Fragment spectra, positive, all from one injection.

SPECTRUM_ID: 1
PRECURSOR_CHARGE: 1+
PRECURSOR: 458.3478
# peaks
89.060: 0.490
107.086: 0.573 (C8H11+)
109.065: 0.174 (C7H9O+)
121.065: 0.448 (C8H9O+)
121.101: 0.212 (C9H13+)
131.086: 0.618 (C10H11+)
133.086: 0.344
149.096: 1.000 (C10H13O+)
165.091: 0.307 (C10H13O2+)
167.107: 0.693 (C10H15O2+)
277.009: 0.214
295.019: 0.353
315.181: 0.588 (C16H27O6+ (loss of C9H21N))
441.322: 0.169 (C25H45O6+ (loss of NH3))
Result: C25H48NO6+; most likely C25H44O6 as [M+NH4]+. No structure assigned. Retention time: 663 s.

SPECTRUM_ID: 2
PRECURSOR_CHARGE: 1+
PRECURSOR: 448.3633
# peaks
103.075: 0.115 (C5H11O2+)
109.101: 0.123 (C8H13+)
127.112: 0.072 (C8H15O+)
154.123: 0.064 (C9H16NO+)
183.138: 0.179 (C11H19O2+)
186.148: 0.156 (C10H20NO2+)
199.133: 1.000 (C11H19O3+)
200.136: 0.110
201.139: 0.060
259.191: 0.075 (C14H27O4+ (loss of C10H23NO2))
275.186: 0.072 (C14H27O5+ (loss of C10H23NO))
277.202: 0.060 (C14H29O5+ (loss of C10H21NO))
327.254: 0.145
448.364: 0.221 (precursor)
Result: Best ion formula, uncertain: C24H50NO6+. Another ion of the same compound would help confirm this. Retention time: 665 s.

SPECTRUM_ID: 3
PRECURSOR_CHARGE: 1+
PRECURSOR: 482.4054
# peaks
89.060: 1.000
133.086: 0.651
177.112: 0.176
195.123: 0.048 (C8H19O5+)
239.149: 0.048 (C10H23O6+)
283.175: 0.688 (C12H27O7+ (loss of C13H29N))
Result: C25H56NO7+; most likely C25H52O7 as [M+NH4]+. No structure assigned. Likely class: Organooxygen compounds. Retention time: 667 s.
Ranked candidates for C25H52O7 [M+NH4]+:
  0.27 CCCCCCCCCCCCCOCCOCCOCCOCCOCCOCCO
  0.08 CCCCCCCCCCCC(C)OCCOCCOCCOCCOCCOCCO (in silico)
  0.65 other

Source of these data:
Source given for the study: environmental samples
Acquired on: Q Exactive
Material: reef water dissolved organic matter
Setting: coral reef
Data set: Moorea2021 Diel PearlJam Recharge
